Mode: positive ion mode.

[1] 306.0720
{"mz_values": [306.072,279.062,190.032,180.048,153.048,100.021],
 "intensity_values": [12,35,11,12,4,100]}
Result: Likely formula C14H15N3OS2 ([M+H]+, ion C14H16N3OS2+). Estimated probability 0.74. RT = 5.0 min.
Peak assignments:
  100.021: C4H6NS+
  153.048: C7H9N2S+
  180.048: C9H10NOS+
  190.032: C10H8NOS+
  279.062: C13H15N2OS2+ (loss of HCN)
  306.072: C14H16N3OS2+ (precursor)
Candidates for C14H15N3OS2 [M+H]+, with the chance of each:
  CN1C(C#N)CSC1C1CSC(c2ccccc2O)=N1 (in silico): 16%
  none of these: 84%

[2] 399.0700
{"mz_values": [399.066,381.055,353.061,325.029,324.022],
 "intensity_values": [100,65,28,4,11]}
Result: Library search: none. No confident formula. RT = 5.0 min

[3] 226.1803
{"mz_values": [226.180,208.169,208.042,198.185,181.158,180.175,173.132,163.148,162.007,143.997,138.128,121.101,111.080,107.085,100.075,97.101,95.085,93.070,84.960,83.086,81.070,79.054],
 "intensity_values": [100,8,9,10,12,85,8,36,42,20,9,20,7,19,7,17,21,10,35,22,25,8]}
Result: Best ion formula, uncertain: C13H24NO2+. Estimated probability 0.80. RT = 3.7 min.
Peak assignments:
  79.054: C6H7+
  81.070: C6H9+
  83.086: C6H11+
  93.070: C7H9+
  95.085: C7H11+
  97.101: C7H13+
  100.075: C5H10NO+
  107.085: C8H11+
  111.080: C7H11O+
  121.101: C9H13+
  138.128: C9H16N+ (loss of C4H8O2)
  163.148: C12H19+ (loss of CH5NO2)
  173.132: C13H17+ (loss of 2 H2O + NH3)
  180.175: C12H22N+ (loss of CH2O2)
  181.158: C12H21O+ (loss of CH3NO)
  198.185: C12H24NO+ (loss of CO)
  208.169: C13H22NO+ (loss of H2O)
  226.180: C13H24NO2+ (precursor)

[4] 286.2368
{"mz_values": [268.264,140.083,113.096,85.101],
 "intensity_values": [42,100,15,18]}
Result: Best ion formula, uncertain: C16H32NO3+. Estimated probability 0.54. RT = 4.8 min.
Peak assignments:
  85.101: C6H13+
  113.096: C7H13O+

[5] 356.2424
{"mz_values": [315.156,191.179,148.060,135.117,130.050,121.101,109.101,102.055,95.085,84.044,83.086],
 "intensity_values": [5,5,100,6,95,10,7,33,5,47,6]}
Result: Tentatively the lipid FA 14:1 amide of glutamic acid (C19H33NO5, [M+H]+). Estimated probability 0.68. RT = 5.0 min.
Peak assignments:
  83.086: C6H11+
  84.044: C4H6NO+
  95.085: C7H11+
  102.055: C4H8NO2+
  109.101: C8H13+
  121.101: C9H13+
  130.050: C5H8NO3+
  135.117: C10H15+
  148.060: C5H10NO4+
  191.179: C14H23+

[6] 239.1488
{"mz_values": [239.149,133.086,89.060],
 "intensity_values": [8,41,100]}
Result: [M+H]+ of C10H22O6, probably pentaethylene glycol, OCCOCCOCCOCCOCCO. Likely class: Organooxygen compounds. Estimated probability 0.90. RT = 1.0 min.
Peak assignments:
  89.060: C4H9O2+ from *CCOCCO
  133.086: C6H13O3+ from *CCOCCOCCO
  239.149: C10H23O6+ (precursor)
Candidates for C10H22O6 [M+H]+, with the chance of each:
  pentaethylene glycol, OCCOCCOCCOCCOCCO: 90%
  none of these: 10%

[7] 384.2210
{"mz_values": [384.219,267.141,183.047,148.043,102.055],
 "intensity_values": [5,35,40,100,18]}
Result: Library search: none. Formula candidates: C20H34NO4S+ 0.68. Assuming C20H34NO4S+: main product ions: 267.141 C15H23O2S+, 183.047 C9H11O2S+, 148.043 C5H10NO2S+, 102.055 C4H8NO2+. RT = 4.3 min

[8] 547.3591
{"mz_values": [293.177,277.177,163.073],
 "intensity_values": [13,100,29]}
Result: Best ion formula, uncertain: C30H52NaO7+. Estimated probability 0.54. RT = 5.0 min.
Peak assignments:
  163.073: C8H12NaO2+
  277.177: C15H26NaO3+
Candidates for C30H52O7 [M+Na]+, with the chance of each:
  CC(C)(O)C1CCC(C)(C2CCC(C)(C3CCC(C4(C)CCC(C5(C)CCC(C(C)(C)O)O5)O4)O3)O2)O1: 11%
  none of these: 89%

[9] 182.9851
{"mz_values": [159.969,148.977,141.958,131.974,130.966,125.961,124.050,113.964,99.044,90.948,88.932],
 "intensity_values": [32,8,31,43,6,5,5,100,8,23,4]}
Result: Reads as inorganic or metal-containing ion. Estimated probability 0.80. RT = 4.5 min

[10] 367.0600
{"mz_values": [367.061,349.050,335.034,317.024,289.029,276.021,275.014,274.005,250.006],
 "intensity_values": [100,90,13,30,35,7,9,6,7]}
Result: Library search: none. Formula candidates: C11H15N2O12+ 0.23; C17H17Cl2N2O3+ 0.13. Losses from the precursor: H2O to 349.050, CH4O to 335.034. RT = 4.8 min

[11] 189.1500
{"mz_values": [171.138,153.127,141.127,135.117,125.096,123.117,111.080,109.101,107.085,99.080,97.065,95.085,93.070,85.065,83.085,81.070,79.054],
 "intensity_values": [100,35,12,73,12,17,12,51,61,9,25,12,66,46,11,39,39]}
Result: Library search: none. No confident formula. By mass alone: 135.117 C10H15+, 123.117 C9H15+, 85.065 C5H9O+, 83.085 C6H11+. RT = 1.9 min

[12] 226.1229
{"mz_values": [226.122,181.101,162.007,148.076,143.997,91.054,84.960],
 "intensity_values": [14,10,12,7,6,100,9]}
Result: Best ion formula, uncertain: C15H16NO+. Estimated probability 0.82. RT = 4.4 min.
Peak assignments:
  91.054: C7H7+
  148.076: C9H10NO+ (loss of C6H6)
  181.101: C14H13+ (loss of CH3NO)
  226.122: C15H16NO+ (precursor)

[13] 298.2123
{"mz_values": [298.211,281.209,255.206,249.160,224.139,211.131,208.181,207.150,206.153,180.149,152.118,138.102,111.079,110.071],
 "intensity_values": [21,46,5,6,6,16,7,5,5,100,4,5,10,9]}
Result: Best ion formula, uncertain: C15H28N3O3+. Estimated probability 0.57. RT = 3.9 min.
Peak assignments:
  110.071: C5H8N3+
  138.102: C7H12N3+
  152.118: C8H14N3+
  180.149: C10H18N3+
  206.153: C13H20NO+ (loss of C2H8N2O2)
  207.150: C12H19N2O+ (loss of C3H9NO2)
  208.181: C12H22N3+ (loss of C3H6O3)
  211.131: C10H17N3O2+•
  224.139: C11H18N3O2+ (loss of C4H10O)
  249.160: C14H21N2O2+ (loss of CH7NO)
  255.206: C14H27N2O2+ (loss of HNCO)
  281.209: C15H27N3O2+•
  298.211: C15H28N3O3+ (precursor)

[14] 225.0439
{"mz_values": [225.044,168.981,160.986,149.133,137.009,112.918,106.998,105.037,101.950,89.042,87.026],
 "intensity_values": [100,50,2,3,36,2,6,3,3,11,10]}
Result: Best ion formula, uncertain: C8H17OS3+. Estimated probability 0.68. RT = 3.6 min.
Peak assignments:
  87.026: C4H7S+
  89.042: C4H9S+
  105.037: C4H9OS+
  106.998: C3H7S2+
  137.009: C4H9OS2+ (loss of C4H8S)
  168.981: C4H9OS3+ (loss of C4H8)
  225.044: C8H17OS3+ (precursor)
Candidates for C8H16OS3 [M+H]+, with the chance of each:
  CC1(C)CS(=O)CC(C)(C)SS1 (in silico): 8%
  Foetisulfide A, CCC(C)SSCC=C[S+](C)[O-]: 5%
  CC1(C)CS(=O)C(C)(C)CSS1 (in silico): 4%
  CC1(C)CSSCC(C)(C)S1=O (in silico): 3%
  none of these: 80%

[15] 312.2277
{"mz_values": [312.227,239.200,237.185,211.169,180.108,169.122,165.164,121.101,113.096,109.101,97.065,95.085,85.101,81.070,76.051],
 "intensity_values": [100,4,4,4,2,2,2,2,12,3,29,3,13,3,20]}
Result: Best ion formula, uncertain: C16H30N3O3+. Another ion of the same compound would help confirm this. Estimated probability 0.59. RT = 3.9 min.
Peak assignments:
  81.070: C6H9+
  85.101: C6H13+
  95.085: C7H11+
  97.065: C6H9O+
  109.101: C8H13+
  113.096: C7H13O+
  121.101: C9H13+
  165.164: C12H21+
  169.122: C10H17O2+
  211.169: C13H23O2+
  237.185: C15H25O2+ (loss of CH5N3O)
  239.200: C15H27O2+ (loss of CH3N3O)
  312.227: C16H30N3O3+ (precursor)

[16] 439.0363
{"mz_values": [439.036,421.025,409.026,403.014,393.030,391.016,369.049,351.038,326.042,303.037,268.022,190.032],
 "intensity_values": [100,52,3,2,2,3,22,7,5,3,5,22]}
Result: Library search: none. Formula candidates: C18H16ClN2O7S+ 0.10. Losses from the precursor: H2O to 421.025. RT = 3.0 min

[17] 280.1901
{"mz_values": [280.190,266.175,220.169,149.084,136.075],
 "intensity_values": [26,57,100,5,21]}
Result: Likely formula C16H25NO3 ([M+H]+, ion C16H26NO3+). Likely class: Carboxylic acids and derivatives. Estimated probability 0.89. RT = 4.8 min.
Peak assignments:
  136.075: C8H10NO+
  220.169: C14H22NO+ (loss of C2H4O2)
  266.175: C15H24NO3+ (loss of CH2)
  280.190: C16H26NO3+ (precursor)

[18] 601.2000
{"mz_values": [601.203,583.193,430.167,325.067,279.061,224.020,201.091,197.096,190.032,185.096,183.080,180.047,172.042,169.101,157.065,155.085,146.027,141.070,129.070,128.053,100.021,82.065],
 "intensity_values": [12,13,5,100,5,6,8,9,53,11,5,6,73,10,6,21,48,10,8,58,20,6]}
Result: Best ion formula, uncertain: C30H37N2O7S2+. Estimated probability 0.66. RT = 5.0 min.
Peak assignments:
  82.065: C5H8N+
  100.021: C4H6NS+
  128.053: C6H10NS+
  129.070: C10H9+
  141.070: C11H9+
  146.027: C5H8NO2S+
  155.085: C12H11+
  157.065: C11H9O+
  169.101: C13H13+
  172.042: C7H10NO2S+
  180.047: C9H10NOS+
  185.096: C13H13O+
  190.032: C10H8NOS+
  201.091: C13H13O2+
  583.193: C30H35N2O6S2+ (loss of H2O)
  601.203: C30H37N2O7S2+ (precursor)

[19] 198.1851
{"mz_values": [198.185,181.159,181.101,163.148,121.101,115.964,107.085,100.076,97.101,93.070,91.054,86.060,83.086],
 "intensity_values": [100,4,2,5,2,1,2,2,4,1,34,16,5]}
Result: Tentatively the lipid FA 11:1 amide of methylamine (C12H23NO, [M+H]+). Estimated probability 0.51. RT = 4.8 min.
Peak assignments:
  83.086: C6H11+
  86.060: C4H8NO+
  91.054: C7H7+
  93.070: C7H9+
  97.101: C7H13+
  100.076: C5H10NO+ (loss of C7H14)
  107.085: C8H11+ (loss of C4H13NO)
  121.101: C9H13+ (loss of C3H11NO)
  163.148: C12H19+ (loss of H2O + NH3)
  181.159: C12H21O+ (loss of NH3)
  198.185: C12H24NO+ (precursor)

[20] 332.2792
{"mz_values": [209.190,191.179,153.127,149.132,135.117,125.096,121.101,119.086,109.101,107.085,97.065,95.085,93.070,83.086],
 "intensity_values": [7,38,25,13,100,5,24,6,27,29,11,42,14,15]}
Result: Likely formula C18H34O4 ([M+NH4]+, ion C18H38NO4+). Estimated probability 0.89. RT = 4.8 min.
Peak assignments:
  83.086: C6H11+
  93.070: C7H9+
  95.085: C7H11+
  97.065: C6H9O+
  107.085: C8H11+
  109.101: C8H13+
  119.086: C9H11+
  121.101: C9H13+
  125.096: C8H13O+
  135.117: C10H15+
  149.132: C11H17+
  153.127: C10H17O+
Candidates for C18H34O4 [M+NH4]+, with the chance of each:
  CC(C)CC(C)(C#CC(C)(CC(C)C)OCCO)OCCO: 24%
  none of these: 76%

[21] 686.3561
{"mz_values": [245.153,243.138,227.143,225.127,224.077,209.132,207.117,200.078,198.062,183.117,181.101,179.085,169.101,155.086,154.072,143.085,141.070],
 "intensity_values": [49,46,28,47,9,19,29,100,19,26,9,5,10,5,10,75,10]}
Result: Best ion formula, uncertain: C38H48N5O7+. Estimated probability 0.51. RT = 4.3 min.
Peak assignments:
  141.070: C11H9+
  143.085: C11H11+
  154.072: C5H8N5O+
  155.086: C12H11+
  169.101: C13H13+
  179.085: C14H11+
  181.101: C14H13+
  183.117: C14H15+
  198.062: C6H8N5O3+
  200.078: C6H10N5O3+
  207.117: C16H15+
  209.132: C16H17+
  225.127: C16H17O+
  227.143: C16H19O+
  243.138: C16H19O2+
  245.153: C16H21O2+

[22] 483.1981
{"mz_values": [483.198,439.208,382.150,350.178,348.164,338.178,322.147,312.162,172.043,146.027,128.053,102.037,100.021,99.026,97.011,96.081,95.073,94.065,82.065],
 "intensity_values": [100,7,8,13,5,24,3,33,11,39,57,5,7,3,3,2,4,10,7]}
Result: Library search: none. Formula candidates: C23H35N2O5S2+ 0.11. Losses from the precursor: CO2 to 439.208. By mass alone: 94.065 C6H8N+, 82.065 C5H8N+. RT = 4.8 min

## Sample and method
Organism: Pseudomonas
Mass spectrometer: Q Exactive
Fraction: 14
Project: Fractions Pseudomonas
Accession: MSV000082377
